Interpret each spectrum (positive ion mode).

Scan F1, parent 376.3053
- major (>20%): 95.0852 [C7H11+], 107.0853 [C8H11+], 109.1009 [C8H13+], 135.1167 [C10H15+], 151.0963 [C6H15O4+]
- minor (<20%): 69.0693, 83.0853 [C6H11+], 89.0593, 93.0696 [C7H9+], 97.0644 [C6H9O+], 111.0798, 119.0849, 121.1010 [C9H13+], 125.0959 [C8H13O+], 133.0861, 149.1324 [C11H17+], 151.1469, 153.1273 [C10H17O+], 167.1409, 191.1798 [C14H23+], 209.1885
Interpretation: Ion C20H42NO5+, likely [M+NH4]+ of C20H38O5; structure open. Confidence 0.89. RT = 980 s

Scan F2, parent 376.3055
- major (>20%): 95.0851 [C7H11+], 107.0852 [C8H11+], 135.1166 [C10H15+], 151.0962 [C6H15O4+], 153.1270 [C10H17O+]
- minor (<20%): 69.0696 [C5H9+], 83.0852 [C6H11+], 89.0594, 93.0694 [C7H9+], 97.0646 [C6H9O+], 97.1009, 109.1008 [C8H13+], 111.0798, 119.0850, 121.1010 [C9H13+], 123.1160, 125.0959 [C8H13O+], 133.0856, 149.1324 [C11H17+], 167.1420, 191.1790 [C14H23+], 209.1895
Interpretation: Ion C20H42NO5+, likely [M+NH4]+ of C20H38O5; structure open. Confidence 0.89. RT = 981 s

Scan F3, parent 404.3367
- major (>20%): 135.1168 [C10H15+]
- minor (<20%): 69.0694, 83.0851 [C6H11+], 89.0596, 93.0697 [C7H9+], 95.0852 [C7H11+], 97.0642 [C6H9O+], 105.0696, 107.0853 [C8H11+], 109.1010 [C8H13+], 119.0852 [C9H11+], 121.1009 [C9H13+], 125.0958 [C8H13O+], 133.0855, 149.1324 [C11H17+], 151.0966 [C6H15O4+], 153.1273 [C10H17O+], 163.0389, 191.1797 [C14H23+], 209.1890 [C14H25O+]
Interpretation: Tentative composition C22H46NO5+. A better scan would help confirm this. Confidence 0.72. RT = 983 s

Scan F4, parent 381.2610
- major (>20%): 171.0629 [C6H12NaO4+], 381.2613 [C20H38NaO5+ precursor]
- minor (<20%): 127.0366 [C4H8NaO3+], 129.0523, 172.0662, 173.0784 [C6H14NaO4+], 319.2248, 321.2401
Interpretation: Tentative composition C20H38NaO5+. A better scan would help confirm this. Confidence 0.79. RT = 989 s

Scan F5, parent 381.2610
- major (>20%): 171.0629 [C6H12NaO4+], 381.2613 [C20H38NaO5+ precursor]
- minor (<20%): 127.0366, 129.0522, 172.0662, 173.0784 [C6H14NaO4+]
Interpretation: Tentative composition C20H38NaO5+. Confidence 0.67. RT = 989 s

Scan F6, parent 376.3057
- major (>20%): 95.0853 [C7H11+], 107.0853 [C8H11+], 109.1010 [C8H13+], 135.1168 [C10H15+], 151.0966 [C6H15O4+], 153.1272 [C10H17O+]
- minor (<20%): 69.0694, 81.0694, 83.0853 [C6H11+], 89.0595, 93.0698 [C7H9+], 97.0647 [C6H9O+], 107.0697, 111.0798 [C7H11O+], 121.1010 [C9H13+], 123.1159, 125.0961 [C8H13O+], 133.0859, 149.1325 [C11H17+], 167.1417, 191.1796 [C14H23+], 209.1900
Interpretation: Ion C20H42NO5+, likely [M+NH4]+ of C20H38O5; structure open. Confidence 0.89. RT = 989 s

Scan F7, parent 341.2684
- major (>20%): 89.0595, 133.0858, 209.1899 [C14H25O+]
- minor (<20%): 90.0627, 107.0701 [C4H11O3+], 111.0803, 125.0962, 134.0888, 149.0233, 153.1273 [C10H17O+], 167.1430 [C11H19O+], 193.0494, 210.1936
Interpretation: Ion C20H37O4+, likely [M+H]+ of C20H36O4; structure open. Confidence 0.85. RT = 992 s

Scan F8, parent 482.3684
- major (>20%): 57.0332 [C3H5O+], 59.0489 [C3H7O+], 81.0696 [C6H9+], 99.0801 [C6H11O+], 115.0752 [C6H11O2+], 117.0909 [C6H13O2+], 157.1222 [C9H17O2+]
- minor (<20%): 58.0364, 69.0693 [C5H9+], 75.0433 [C3H7O2+], 97.0645 [C6H9O+], 101.0958 [C6H13O+], 116.0775, 149.0223, 158.1254, 175.1310, 215.0870, 407.2752
Interpretation: Ion C24H52NO8+, likely [M+NH4]+ of C24H48O8; structure open. Confidence 0.89. RT = 992 s.
Candidates for C24H48O8 [M+NH4]+, with the chance of each: C=CCOCC(C)OCC(C)OCC(C)OCC(C)OCC(C)OCC(C)OCC(C)O (in silico), p=0.22; other, p=0.78

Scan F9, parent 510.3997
- major (>20%): 57.0332 [C3H5O+], 59.0489 [C3H7O+], 81.0695 [C6H9+], 99.0801 [C6H11O+], 115.0751 [C6H11O2+], 117.0907 [C6H13O2+], 157.1220 [C9H17O2+]
- minor (<20%): 75.0435 [C3H7O2+], 97.0646 [C6H9O+], 124.1120, 149.0224 [C8H5O3+], 158.1247, 189.0554, 193.0490, 217.0847
Interpretation: Ion C26H56NO8+, likely [M+NH4]+ of C26H52O8; structure open. Class: Organooxygen compounds. Confidence 0.74. RT = 998 s.
Candidates for C26H52O8 [M+NH4]+, with the chance of each: C=CCOCC(C)OCC(C)OCC(C)OCC(C)OCC(C)OCC(C)OCC(C)OCC (in silico), p=0.08; C=CCOC(C)COC(C)COC(C)COC(C)COC(C)COC(C)COC(C)COCC (in silico), p=0.04; other, p=0.88

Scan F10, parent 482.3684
- major (>20%): 57.0332 [C3H5O+], 59.0489 [C3H7O+], 81.0695 [C6H9+], 99.0802 [C6H11O+], 115.0751 [C6H11O2+], 157.1221 [C9H17O2+]
- minor (<20%): 53.8949, 59.9128, 65.0146, 69.0698 [C5H9+], 70.0248, 75.0434 [C3H7O2+], 90.0583, 97.0644 [C6H9O+], 101.0956 [C6H13O+], 117.0903 [C6H13O2+], 156.1954, 168.0215, 199.9027, 216.0157, 243.0352, 299.8039
Interpretation: Ion C24H52NO8+, likely [M+NH4]+ of C24H48O8; structure open. Class: Organooxygen compounds. Confidence 0.89. RT = 999 s.
Candidates for C24H48O8 [M+NH4]+, with the chance of each: C=CCOCC(C)OCC(C)OCC(C)OCC(C)OCC(C)OCC(C)OCC(C)O (in silico), p=0.22; other, p=0.78

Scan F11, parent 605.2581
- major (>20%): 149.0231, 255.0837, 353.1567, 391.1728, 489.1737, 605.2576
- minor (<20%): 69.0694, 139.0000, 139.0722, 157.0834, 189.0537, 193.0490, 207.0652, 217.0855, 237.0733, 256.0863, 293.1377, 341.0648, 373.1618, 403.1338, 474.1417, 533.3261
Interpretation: Tentative composition C31H41O12+. A better scan would help confirm this. RT = 999 s

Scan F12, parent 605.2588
- major (>20%): 149.0233 [C8H5O3+], 193.0497 [C10H9O4+], 217.0855 [C13H13O3+], 255.0845
- minor (<20%): 69.0700 [C5H9+], 143.0341 [C6H7O4+], 157.0834, 189.0547 [C11H9O3+], 207.0653 [C11H11O4+], 253.1060 [C13H17O5+], 293.1393, 295.1185, 323.1486 [C17H23O6+], 341.0656 [C18H13O7+], 351.1809 [C19H27O6+], 353.1571, 373.1627 [C21H25O6+], 385.0924 [C20H17O8+], 391.1751 [C21H27O7+], 403.1361, 489.1735 [C25H29O10+], 533.3310
Interpretation: Ion C31H41O12+, likely [M+H]+ of C31H40O12; structure open. A better scan would help confirm this. Confidence 0.81. RT = 1002 s

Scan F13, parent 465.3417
- major (>20%): 57.0333 [C3H5O+], 59.0490 [C3H7O+], 99.0802 [C6H11O+], 115.0752 [C6H11O2+], 157.1222 [C9H17O2+]
- minor (<20%): 50.0246, 51.9413, 66.0853, 75.0440 [C3H7O2+], 79.8786, 81.0697 [C6H9+], 97.0643 [C6H9O+], 117.0908 [C6H13O2+], 144.1522, 152.1271, 154.0242, 182.9550, 330.1274, 396.6523, 414.3841
Interpretation: Ion C24H49O8+, likely [M+H]+ of C24H48O8; structure open. Class: Organooxygen compounds. Confidence 0.87. RT = 1005 s.
Candidates, with the chance of each: C=CCOCC(C)OCC(C)OCC(C)OCC(C)OCC(C)OCC(C)OCC(C)O as [M+H]+ (in silico), p=0.16; PPG (8), CC(O)COC(C)COC(C)COC(C)COC(C)COC(C)COC(C)COC(C)CO as [M+H-H2O]+, p=0.10; other, p=0.74

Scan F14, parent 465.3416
- major (>20%): 57.0332 [C3H5O+], 59.0489 [C3H7O+], 99.0798 [C6H11O+], 115.0750 [C6H11O2+], 157.1224 [C9H17O2+]
- minor (<20%): 61.0227, 72.1021, 75.0437 [C3H7O2+], 76.9414, 78.0281, 81.0692 [C6H9+], 82.9783, 83.0367, 91.0688, 97.0639 [C6H9O+], 107.8636, 117.0902 [C6H13O2+], 223.2371, 360.8071, 427.9680, 428.6500, 433.1194
Interpretation: Ion C24H49O8+, likely [M+H]+ of C24H48O8; structure open. Class: Organooxygen compounds. Confidence 0.86. RT = 1006 s.
Candidates, with the chance of each: C=CCOCC(C)OCC(C)OCC(C)OCC(C)OCC(C)OCC(C)OCC(C)O as [M+H]+ (in silico), p=0.16; PPG (8), CC(O)COC(C)COC(C)COC(C)COC(C)COC(C)COC(C)COC(C)CO as [M+H-H2O]+, p=0.10; other, p=0.74

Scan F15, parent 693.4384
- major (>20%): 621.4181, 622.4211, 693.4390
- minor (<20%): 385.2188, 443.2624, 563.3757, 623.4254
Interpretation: Tentative composition C33H66NaO13+. Confidence 0.62. RT = 1007 s.
Candidates for C33H66O13 [M+Na]+, with the chance of each: CC(O)COC(C)COC(C)COC(C)COC(C)COC(C)COC(C)COC(C)COC(C)COC(C)COCCC(=O)O, p=0.49; other, p=0.51

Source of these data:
Source given for the study: environmental samples
Instrument: Q Exactive
Preparation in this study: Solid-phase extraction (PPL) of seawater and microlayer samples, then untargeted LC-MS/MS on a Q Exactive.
Sample: setting: seaspray mesocosm; material: filter; extract: solid-phase extraction (PPL)
Project: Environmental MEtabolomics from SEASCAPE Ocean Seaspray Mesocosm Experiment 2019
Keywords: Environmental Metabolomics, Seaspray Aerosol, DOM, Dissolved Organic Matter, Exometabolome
